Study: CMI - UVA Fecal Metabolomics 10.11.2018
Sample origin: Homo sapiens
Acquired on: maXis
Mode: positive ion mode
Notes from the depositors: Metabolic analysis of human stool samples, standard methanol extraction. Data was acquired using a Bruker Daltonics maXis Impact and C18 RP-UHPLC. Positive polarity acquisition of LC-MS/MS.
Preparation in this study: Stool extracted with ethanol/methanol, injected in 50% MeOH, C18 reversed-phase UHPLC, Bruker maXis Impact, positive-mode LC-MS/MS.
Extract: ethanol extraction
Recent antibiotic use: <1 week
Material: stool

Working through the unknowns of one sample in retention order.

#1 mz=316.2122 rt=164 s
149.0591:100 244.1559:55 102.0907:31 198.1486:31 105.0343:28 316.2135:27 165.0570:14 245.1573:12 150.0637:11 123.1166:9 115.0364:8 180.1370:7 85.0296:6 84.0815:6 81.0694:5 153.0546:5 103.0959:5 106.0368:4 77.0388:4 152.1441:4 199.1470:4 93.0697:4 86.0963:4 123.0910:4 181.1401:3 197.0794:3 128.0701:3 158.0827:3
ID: Tentative composition C16H30NO5+. A better scan would help confirm this. Confidence 0.88.
Annotated peaks: 316.2135 C16H30NO5+ (precursor); 198.1486 C11H20NO2+ (loss of C5H10O3); 180.1370 C11H18NO+ (loss of C5H12O4); 153.0546 C8H9O3+ (loss of C8H21NO2); 149.0591 C9H9O2+ (loss of C7H21NO3); 123.1166 C9H15+ (loss of C7H15NO5); 102.0907 C5H12NO+; 84.0815 C5H10N+; 81.0694 C6H9+; 77.0388 C6H5+
Possible structures (probability): COC(=O)CCC(=O)OCCN1C(C)(C)CC(O)CC1(C)C as [M+H]+, p=0.32; CCCCCC(=O)CCC1C(O)CC(=O)C1CCC(=O)O as [M+NH4]+, p=0.04; C=C(CC(=O)OC)OOCCN1C(C)(C)CC(O)CC1(C)C as [M+H]+, p=0.03; COC(=O)CCC(=O)OCCN1C(C)(C)CCC(O)C1(C)C as [M+H]+, p=0.03; none of these, p=0.58

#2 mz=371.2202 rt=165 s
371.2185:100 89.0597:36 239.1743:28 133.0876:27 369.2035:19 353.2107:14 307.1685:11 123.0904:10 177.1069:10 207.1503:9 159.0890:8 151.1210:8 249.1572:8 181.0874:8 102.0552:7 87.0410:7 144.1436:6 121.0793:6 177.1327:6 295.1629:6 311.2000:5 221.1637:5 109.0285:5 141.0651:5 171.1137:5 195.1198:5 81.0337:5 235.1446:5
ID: Small ions: 141.0651 C6H9N2O2+, 109.0285 C6H5O2+, 102.0552 C4H8NO2+, 89.0597 C4H9O2+, 81.0337 C5H5O+.

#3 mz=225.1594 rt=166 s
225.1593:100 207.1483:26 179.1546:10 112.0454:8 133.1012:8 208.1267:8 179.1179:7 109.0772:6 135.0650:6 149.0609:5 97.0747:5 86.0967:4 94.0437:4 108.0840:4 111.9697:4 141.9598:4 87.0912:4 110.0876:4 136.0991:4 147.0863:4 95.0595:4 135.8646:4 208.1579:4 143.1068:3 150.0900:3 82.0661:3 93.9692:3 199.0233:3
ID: Tentative composition C12H21N2O2+.

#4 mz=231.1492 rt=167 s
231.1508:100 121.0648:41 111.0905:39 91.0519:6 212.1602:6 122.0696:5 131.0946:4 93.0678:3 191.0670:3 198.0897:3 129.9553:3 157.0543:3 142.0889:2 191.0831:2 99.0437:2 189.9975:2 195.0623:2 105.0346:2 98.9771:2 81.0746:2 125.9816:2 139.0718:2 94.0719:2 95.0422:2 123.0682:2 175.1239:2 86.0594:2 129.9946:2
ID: Small ions: 121.0648 C8H9O+.

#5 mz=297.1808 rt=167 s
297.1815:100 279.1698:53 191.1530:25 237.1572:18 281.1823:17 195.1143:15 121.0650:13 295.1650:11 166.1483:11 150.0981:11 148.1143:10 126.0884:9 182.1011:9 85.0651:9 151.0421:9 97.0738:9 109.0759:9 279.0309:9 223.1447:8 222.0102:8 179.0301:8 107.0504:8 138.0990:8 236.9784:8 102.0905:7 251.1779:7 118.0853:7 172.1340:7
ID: Likely formula C15H24N2O4 ([M+H]+, ion C15H25N2O4+).

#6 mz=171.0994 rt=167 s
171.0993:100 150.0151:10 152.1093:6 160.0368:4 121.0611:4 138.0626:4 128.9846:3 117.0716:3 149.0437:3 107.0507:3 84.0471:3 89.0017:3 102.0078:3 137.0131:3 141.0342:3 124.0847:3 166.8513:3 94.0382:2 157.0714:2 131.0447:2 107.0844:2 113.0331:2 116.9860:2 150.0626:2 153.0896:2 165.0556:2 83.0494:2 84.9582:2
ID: Tentative composition C7H16NaO3+. Another ion of the same compound would help confirm this.

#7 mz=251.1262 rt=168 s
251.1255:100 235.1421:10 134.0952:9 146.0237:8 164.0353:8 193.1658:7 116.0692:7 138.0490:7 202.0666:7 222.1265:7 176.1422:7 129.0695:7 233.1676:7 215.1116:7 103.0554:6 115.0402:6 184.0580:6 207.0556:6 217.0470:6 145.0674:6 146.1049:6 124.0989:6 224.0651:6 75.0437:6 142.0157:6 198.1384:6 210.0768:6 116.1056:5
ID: Tentative composition C12H20NaO4+. Another ion of the same compound would help confirm this.

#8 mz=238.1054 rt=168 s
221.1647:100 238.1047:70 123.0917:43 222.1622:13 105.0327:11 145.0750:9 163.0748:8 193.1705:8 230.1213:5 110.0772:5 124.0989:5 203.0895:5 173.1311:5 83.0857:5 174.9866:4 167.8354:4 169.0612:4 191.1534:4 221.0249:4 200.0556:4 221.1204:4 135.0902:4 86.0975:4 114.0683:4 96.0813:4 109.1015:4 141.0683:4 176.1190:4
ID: Ion formula C10H17NNaO4+; adduct and structure open. Another ion of the same compound would help confirm this. Some main peaks are unassigned, so the spectrum may be mixed.

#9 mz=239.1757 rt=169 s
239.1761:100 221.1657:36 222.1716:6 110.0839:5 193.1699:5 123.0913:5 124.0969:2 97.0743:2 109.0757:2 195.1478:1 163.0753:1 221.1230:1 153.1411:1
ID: Ion formula C13H23N2O2+; adduct and structure open. A better scan would help confirm this.

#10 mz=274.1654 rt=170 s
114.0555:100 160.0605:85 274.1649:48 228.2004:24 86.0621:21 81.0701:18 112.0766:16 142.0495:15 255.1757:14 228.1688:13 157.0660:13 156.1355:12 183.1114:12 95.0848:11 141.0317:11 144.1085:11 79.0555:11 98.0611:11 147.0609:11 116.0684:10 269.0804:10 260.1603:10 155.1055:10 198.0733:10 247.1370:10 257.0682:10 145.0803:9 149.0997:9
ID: Likely formula C13H23NO5 ([M+H]+, ion C13H24NO5+). Confidence 0.76.
Annotated peaks: 274.1649 C13H24NO5+ (precursor); 160.0605 C6H10NO4+ (loss of C7H14O); 155.1055 C9H15O2+ (loss of C4H9NO3); 142.0495 C6H8NO3+ (loss of C7H16O2); 114.0555 C5H8NO2+ (loss of C8H16O3); 95.0848 C7H11+ (loss of C6H13NO5); 81.0701 C6H9+ (loss of C7H15NO5)

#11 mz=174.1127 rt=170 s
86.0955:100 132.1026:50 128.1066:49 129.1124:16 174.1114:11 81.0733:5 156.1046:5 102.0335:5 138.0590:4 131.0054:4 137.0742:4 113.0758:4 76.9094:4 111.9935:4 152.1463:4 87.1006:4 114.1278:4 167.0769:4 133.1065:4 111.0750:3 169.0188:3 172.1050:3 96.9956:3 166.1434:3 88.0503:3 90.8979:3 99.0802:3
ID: [M+H]+ of C8H15NO3; a weak lead is N-acetyl-l-leucine, CC(=O)NC(CC(C)C)C(=O)O or something close to it. Class: Carboxylic acids and derivatives. A better scan would help confirm this. Confidence 0.55.
Annotated peaks: 132.1026 C6H14NO2+ (loss of C2H2O); 128.1066 C7H14NO+ (loss of CH2O2); 86.0955 C5H12N+ (loss of C3H4O3)
Possible structures for C8H15NO3 [M+H]+ (probability): N-acetyl-l-leucine, CC(=O)NC(CC(C)C)C(=O)O, p=0.55; N-acetyl-d-norleucine, CCCCC(NC(C)=O)C(=O)O, p=0.03; none of these, p=0.42

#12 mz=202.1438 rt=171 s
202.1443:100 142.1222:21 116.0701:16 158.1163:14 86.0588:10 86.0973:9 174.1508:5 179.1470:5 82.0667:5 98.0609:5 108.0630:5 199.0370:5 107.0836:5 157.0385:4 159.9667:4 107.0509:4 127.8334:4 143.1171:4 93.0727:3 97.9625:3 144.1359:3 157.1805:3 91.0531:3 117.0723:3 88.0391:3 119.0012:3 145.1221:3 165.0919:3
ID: Ion formula C10H20NO3+; adduct and structure open.

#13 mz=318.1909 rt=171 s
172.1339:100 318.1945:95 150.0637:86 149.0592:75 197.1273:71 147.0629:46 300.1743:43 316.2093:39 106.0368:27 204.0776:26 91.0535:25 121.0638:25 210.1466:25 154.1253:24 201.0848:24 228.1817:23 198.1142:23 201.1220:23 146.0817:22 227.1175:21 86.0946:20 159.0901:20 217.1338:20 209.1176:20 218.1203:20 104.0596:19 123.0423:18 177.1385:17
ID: Small ions: 91.0535 C7H7+.

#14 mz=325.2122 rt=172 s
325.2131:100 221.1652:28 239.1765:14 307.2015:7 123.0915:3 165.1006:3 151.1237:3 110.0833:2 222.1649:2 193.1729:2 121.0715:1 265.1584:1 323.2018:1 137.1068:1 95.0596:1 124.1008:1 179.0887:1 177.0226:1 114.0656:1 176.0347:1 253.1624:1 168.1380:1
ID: Ion formula C17H29N2O4+; adduct and structure open. A better scan would help confirm this. Confidence 0.93.
Annotated peaks: 325.2131 C17H29N2O4+ (precursor); 307.2015 C17H27N2O3+ (loss of H2O); 221.1652 C13H21N2O+ (loss of C4H8O3); 151.1237 C9H15N2+ (loss of C8H14O4); 137.1068 C8H13N2+ (loss of C9H16O4); 123.0915 C7H11N2+; 95.0596 C5H7N2+

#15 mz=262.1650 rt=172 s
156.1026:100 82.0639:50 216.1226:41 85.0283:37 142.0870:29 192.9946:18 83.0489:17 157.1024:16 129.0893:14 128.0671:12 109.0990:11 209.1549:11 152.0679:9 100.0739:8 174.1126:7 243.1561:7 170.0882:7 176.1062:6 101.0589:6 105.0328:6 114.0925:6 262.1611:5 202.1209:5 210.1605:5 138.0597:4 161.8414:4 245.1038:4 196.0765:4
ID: Likely formula C12H23NO5 ([M+H]+, ion C12H24NO5+). A better scan would help confirm this. Confidence 0.74.
Annotated peaks: 216.1226 C10H18NO4+ (loss of C2H6O); 176.1062 C11H14NO+ (loss of CH10O4); 174.1126 C8H16NO3+ (loss of C4H8O2); 156.1026 C8H14NO2+ (loss of C4H10O3); 142.0870 C7H12NO2+ (loss of C5H12O3); 105.0328 C7H5O+ (loss of C5H19NO4); 101.0589 C5H9O2+ (loss of C7H15NO3); 85.0283 C4H5O2+ (loss of C8H19NO3); 83.0489 C5H7O+ (loss of C7H17NO4)

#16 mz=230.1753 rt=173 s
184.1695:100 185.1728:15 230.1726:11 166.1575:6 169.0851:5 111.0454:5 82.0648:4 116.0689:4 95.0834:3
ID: Likely formula C12H23NO3 ([M+H]+, ion C12H24NO3+). A better scan would help confirm this. Confidence 0.77.
Annotated peaks: 230.1726 C12H24NO3+ (precursor); 184.1695 C11H22NO+ (loss of CH2O2)

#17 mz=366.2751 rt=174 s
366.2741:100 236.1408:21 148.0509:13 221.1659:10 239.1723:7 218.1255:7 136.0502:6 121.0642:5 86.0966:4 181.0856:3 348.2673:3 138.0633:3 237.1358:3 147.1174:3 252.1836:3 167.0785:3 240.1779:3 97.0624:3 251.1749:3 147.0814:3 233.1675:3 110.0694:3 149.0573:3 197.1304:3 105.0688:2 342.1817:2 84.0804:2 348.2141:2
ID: Small ions: 86.0966 C5H12N+, 84.0804 C5H10N+.

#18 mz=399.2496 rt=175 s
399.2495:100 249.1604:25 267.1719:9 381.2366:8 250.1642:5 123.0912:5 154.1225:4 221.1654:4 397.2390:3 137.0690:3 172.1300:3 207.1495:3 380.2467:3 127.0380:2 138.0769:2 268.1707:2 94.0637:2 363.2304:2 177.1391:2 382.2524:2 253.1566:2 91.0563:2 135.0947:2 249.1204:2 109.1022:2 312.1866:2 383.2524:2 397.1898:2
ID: Formula candidates: C19H32N6NaO2+ (score 0.53, explains 73%). If right, neutral C19H32N6O2, [M+Na]+. If C19H32N6NaO2+: peaks explained: 381.2366 C19H30N6NaO+, 221.1654 C13H21N2O+, 207.1495 C12H19N2O+, 177.1391 C11H17N2+, 154.1225 C9H16NO+, 138.0769 C5H8N5+, 137.0690 C5H10N2NaO+, 123.0912 C7H11N2+.

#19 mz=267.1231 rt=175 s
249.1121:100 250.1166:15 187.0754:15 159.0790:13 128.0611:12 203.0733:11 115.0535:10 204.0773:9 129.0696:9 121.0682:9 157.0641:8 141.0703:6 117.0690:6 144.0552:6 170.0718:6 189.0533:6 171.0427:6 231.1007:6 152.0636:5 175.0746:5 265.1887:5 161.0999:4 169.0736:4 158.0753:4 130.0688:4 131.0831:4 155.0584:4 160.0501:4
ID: Likely formula C14H18O5 ([M+H]+, ion C14H19O5+). A better scan would help confirm this. Confidence 0.91.
Annotated peaks: 249.1121 C14H17O4+ (loss of H2O); 231.1007 C14H15O3+ (loss of 2 H2O); 189.0533 C11H9O3+ (loss of C3H10O2); 187.0754 C12H11O2+ (loss of C2H8O3); 175.0746 C11H11O2+ (loss of C3H8O3); 157.0641 C11H9O+ (loss of C3H10O4); 141.0703 C11H9+ (loss of C3H10O5); 129.0696 C10H9+ (loss of C4H10O5); 128.0611 C10H8+•; 117.0690 C9H9+ (loss of C5H10O5); 115.0535 C9H7+ (loss of C5H12O5)
